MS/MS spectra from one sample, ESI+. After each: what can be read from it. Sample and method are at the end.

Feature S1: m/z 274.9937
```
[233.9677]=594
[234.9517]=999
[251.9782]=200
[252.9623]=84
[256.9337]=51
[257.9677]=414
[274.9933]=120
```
Reads as inorganic or metal-containing ion. Estimated probability 0.80. RT 186 s.

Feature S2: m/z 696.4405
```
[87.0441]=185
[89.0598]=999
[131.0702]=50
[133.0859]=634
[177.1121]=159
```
Likely HO-PEG15-OH, OCCOCCOCCOCCOCCOCCOCCOCCOCCOCCOCCOCCOCCOCCOCCO (C30H62O16, [M+NH4]+). Estimated probability 0.89. RT 186 s.
Ranked candidates for C30H62O16 [M+NH4]+: HO-PEG15-OH, OCCOCCOCCOCCOCCOCCOCCOCCOCCOCCOCCOCCOCCOCCOCCO, p=89%; not listed, p=11%

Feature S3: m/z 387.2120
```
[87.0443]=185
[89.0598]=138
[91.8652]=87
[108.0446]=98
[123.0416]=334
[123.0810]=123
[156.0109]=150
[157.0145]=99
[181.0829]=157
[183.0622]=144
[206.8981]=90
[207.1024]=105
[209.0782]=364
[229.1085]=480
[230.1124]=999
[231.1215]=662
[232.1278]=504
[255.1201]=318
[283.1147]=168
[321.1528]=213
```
Small ions: 108.0446 C6H6NO+, 89.0598 C4H9O2+, 87.0443 C4H7O2+. No formula scored well. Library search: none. RT 187 s.

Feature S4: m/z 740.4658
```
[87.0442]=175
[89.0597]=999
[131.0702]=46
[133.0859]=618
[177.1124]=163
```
Likely HO-PEG16-OH, OCCOCCOCCOCCOCCOCCOCCOCCOCCOCCOCCOCCOCCOCCOCCOCCO (C32H66O17, [M+NH4]+). Likely class: Organooxygen compounds. Estimated probability 0.83. RT 187 s.
Ranked candidates for C32H66O17 [M+NH4]+: HO-PEG16-OH, OCCOCCOCCOCCOCCOCCOCCOCCOCCOCCOCCOCCOCCOCCOCCOCCO, p=83%; not listed, p=17%

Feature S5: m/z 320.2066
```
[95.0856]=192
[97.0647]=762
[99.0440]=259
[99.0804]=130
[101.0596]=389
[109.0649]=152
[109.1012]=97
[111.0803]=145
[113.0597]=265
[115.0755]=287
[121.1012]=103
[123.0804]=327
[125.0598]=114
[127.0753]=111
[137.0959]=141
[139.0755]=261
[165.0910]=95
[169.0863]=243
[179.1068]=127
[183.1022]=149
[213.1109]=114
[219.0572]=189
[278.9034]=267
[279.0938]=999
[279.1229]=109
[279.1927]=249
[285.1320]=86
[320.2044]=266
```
C15H30NO6+; most likely C15H26O6 as [M+NH4]+. No structure assigned. A better scan would help confirm this. Estimated probability 0.75. RT 187 s.

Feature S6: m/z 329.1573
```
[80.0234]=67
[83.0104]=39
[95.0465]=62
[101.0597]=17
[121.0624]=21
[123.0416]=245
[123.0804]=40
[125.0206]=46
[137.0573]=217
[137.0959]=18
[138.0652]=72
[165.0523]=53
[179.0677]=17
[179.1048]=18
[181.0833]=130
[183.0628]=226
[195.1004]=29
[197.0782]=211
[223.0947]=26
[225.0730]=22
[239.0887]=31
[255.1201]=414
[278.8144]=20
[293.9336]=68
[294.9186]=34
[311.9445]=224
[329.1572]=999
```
C14H26NaO7+; most likely C14H26O7 as [M+Na]+. No structure assigned. Estimated probability 0.80. RT 187 s.

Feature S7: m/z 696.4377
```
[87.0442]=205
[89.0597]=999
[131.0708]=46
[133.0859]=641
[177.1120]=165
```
Likely HO-PEG15-OH, OCCOCCOCCOCCOCCOCCOCCOCCOCCOCCOCCOCCOCCOCCOCCO (C30H62O16, [M+NH4]+). Estimated probability 0.89. RT 188 s.
Ranked candidates for C30H62O16 [M+NH4]+: HO-PEG15-OH, OCCOCCOCCOCCOCCOCCOCCOCCOCCOCCOCCOCCOCCOCCOCCO, p=89%; not listed, p=11%

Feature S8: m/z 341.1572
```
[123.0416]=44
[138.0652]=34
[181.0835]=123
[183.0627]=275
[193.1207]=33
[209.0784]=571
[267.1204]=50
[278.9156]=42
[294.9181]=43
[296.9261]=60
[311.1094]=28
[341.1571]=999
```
C15H26NaO7+; most likely C15H26O7 as [M+Na]+. No structure assigned. Estimated probability 0.76. RT 190 s.

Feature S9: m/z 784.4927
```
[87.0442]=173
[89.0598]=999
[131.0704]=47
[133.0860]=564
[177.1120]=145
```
Likely HO-PEG17-OH, OCCOCCOCCOCCOCCOCCOCCOCCOCCOCCOCCOCCOCCOCCOCCOCCOCCO (C34H70O18, [M+NH4]+). Likely class: Organooxygen compounds. Estimated probability 0.87. RT 192 s.
Ranked candidates for C34H70O18 [M+NH4]+: HO-PEG17-OH, OCCOCCOCCOCCOCCOCCOCCOCCOCCOCCOCCOCCOCCOCCOCCOCCOCCO, p=87%; not listed, p=13%

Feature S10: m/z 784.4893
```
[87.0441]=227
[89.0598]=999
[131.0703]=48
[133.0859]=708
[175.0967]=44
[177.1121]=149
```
Likely HO-PEG17-OH, OCCOCCOCCOCCOCCOCCOCCOCCOCCOCCOCCOCCOCCOCCOCCOCCOCCO (C34H70O18, [M+NH4]+). Likely class: Organooxygen compounds. Estimated probability 0.87. RT 193 s.
Ranked candidates for C34H70O18 [M+NH4]+: HO-PEG17-OH, OCCOCCOCCOCCOCCOCCOCCOCCOCCOCCOCCOCCOCCOCCOCCOCCOCCO, p=87%; not listed, p=13%

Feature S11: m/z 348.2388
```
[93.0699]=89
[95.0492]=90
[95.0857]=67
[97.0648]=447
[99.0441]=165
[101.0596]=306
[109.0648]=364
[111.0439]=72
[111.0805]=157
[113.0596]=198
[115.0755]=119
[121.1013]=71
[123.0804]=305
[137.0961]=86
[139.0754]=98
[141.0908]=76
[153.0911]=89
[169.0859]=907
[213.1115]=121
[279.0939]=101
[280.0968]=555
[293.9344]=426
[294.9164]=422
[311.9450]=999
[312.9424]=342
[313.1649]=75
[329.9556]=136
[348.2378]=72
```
Tentative composition C17H34NO6+. A better scan would help confirm this. Some main peaks are unassigned, so the spectrum may be mixed. RT 193 s.

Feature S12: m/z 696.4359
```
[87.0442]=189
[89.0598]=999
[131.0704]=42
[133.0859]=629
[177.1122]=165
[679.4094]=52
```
Likely HO-PEG15-OH, OCCOCCOCCOCCOCCOCCOCCOCCOCCOCCOCCOCCOCCOCCOCCO (C30H62O16, [M+NH4]+). Estimated probability 0.89. RT 193 s.
Ranked candidates for C30H62O16 [M+NH4]+: HO-PEG15-OH, OCCOCCOCCOCCOCCOCCOCCOCCOCCOCCOCCOCCOCCOCCOCCO, p=89%; not listed, p=11%

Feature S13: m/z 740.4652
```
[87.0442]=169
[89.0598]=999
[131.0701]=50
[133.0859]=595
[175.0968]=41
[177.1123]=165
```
Likely HO-PEG16-OH, OCCOCCOCCOCCOCCOCCOCCOCCOCCOCCOCCOCCOCCOCCOCCOCCO (C32H66O17, [M+NH4]+). Likely class: Organooxygen compounds. Estimated probability 0.83. RT 194 s.
Ranked candidates for C32H66O17 [M+NH4]+: HO-PEG16-OH, OCCOCCOCCOCCOCCOCCOCCOCCOCCOCCOCCOCCOCCOCCOCCOCCO, p=83%; not listed, p=17%

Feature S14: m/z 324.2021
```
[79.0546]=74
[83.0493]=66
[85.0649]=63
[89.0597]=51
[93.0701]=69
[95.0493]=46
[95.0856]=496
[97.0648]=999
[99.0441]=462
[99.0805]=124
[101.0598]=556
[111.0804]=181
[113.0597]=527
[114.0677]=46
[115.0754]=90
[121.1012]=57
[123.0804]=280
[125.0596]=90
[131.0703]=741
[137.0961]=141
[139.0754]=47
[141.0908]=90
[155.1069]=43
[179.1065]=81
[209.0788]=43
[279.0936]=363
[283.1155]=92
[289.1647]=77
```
C14H30NO7+; most likely C14H26O7 as [M+NH4]+. No structure assigned. Estimated probability 0.89. RT 194 s.

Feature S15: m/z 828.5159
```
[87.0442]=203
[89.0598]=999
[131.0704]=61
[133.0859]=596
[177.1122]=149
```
Likely OCCOCCOCCOCCOCCOCCOCCOCCOCCOCCOCCOCCOCCOCCOCCOCCOCCOCCO (C36H74O19, [M+NH4]+). Likely class: Organooxygen compounds. Estimated probability 0.70. RT 195 s.
Ranked candidates for C36H74O19 [M+NH4]+: OCCOCCOCCOCCOCCOCCOCCOCCOCCOCCOCCOCCOCCOCCOCCOCCOCCOCCO, p=70%; not listed, p=30%

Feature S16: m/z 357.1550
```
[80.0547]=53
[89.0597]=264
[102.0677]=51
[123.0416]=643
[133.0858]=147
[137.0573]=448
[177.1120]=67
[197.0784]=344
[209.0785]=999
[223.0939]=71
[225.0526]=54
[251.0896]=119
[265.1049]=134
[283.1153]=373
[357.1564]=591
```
Small ions: 133.0858 C6H13O3+, 89.0597 C4H9O2+. No formula scored well. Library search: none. RT 196 s.

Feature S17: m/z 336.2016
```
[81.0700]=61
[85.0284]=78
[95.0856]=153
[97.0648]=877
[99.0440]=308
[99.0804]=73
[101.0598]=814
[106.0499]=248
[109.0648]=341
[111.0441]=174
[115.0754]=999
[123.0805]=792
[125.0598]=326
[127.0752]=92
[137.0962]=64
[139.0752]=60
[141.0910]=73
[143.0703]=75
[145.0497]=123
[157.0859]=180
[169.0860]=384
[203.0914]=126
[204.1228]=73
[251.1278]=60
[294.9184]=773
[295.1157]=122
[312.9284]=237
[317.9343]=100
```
Ion formula C15H30NO7+; adduct and structure open. A better scan would help confirm this. Estimated probability 0.96. RT 197 s.

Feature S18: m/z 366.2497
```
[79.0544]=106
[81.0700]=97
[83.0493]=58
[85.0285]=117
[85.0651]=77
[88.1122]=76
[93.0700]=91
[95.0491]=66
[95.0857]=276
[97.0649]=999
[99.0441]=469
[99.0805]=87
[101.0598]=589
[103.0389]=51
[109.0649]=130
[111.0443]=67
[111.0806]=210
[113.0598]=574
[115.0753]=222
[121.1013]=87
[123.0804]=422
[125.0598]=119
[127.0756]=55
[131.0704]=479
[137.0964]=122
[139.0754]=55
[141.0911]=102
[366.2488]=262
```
C17H36NO7+; most likely C17H32O7 as [M+NH4]+. No structure assigned. Estimated probability 0.88. RT 197 s.

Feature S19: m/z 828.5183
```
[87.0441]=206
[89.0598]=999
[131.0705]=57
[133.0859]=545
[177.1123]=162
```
Likely OCCOCCOCCOCCOCCOCCOCCOCCOCCOCCOCCOCCOCCOCCOCCOCCOCCOCCO (C36H74O19, [M+NH4]+). Likely class: Organooxygen compounds. Estimated probability 0.70. RT 197 s.
Ranked candidates for C36H74O19 [M+NH4]+: OCCOCCOCCOCCOCCOCCOCCOCCOCCOCCOCCOCCOCCOCCOCCOCCOCCOCCO, p=70%; not listed, p=30%

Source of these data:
Mass spectrometer: Q Exactive
Method: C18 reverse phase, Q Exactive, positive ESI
Run type: pooled QC
Project: Lab ETNP 2017 and 2018
